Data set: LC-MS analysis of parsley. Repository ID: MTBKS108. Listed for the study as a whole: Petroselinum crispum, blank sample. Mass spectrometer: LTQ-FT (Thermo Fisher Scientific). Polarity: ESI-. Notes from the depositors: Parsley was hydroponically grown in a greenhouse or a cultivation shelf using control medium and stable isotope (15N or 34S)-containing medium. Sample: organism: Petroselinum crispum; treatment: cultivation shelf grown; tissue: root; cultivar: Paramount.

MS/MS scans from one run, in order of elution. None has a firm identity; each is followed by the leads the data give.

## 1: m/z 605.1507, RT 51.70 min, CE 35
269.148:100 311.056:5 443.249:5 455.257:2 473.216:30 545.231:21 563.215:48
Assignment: The ion is C28H29O15-. This scan alone may not settle the call. Some main peaks are unassigned, so the spectrum may be mixed.

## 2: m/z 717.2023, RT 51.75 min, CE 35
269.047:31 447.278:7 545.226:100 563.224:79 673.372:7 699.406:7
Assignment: Candidate ion formulas, none certain: C28H38N4O16P- (score 0.09, explains 77%).

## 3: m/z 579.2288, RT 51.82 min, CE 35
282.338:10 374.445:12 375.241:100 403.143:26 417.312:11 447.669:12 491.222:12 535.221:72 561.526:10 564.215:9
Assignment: No annotation.
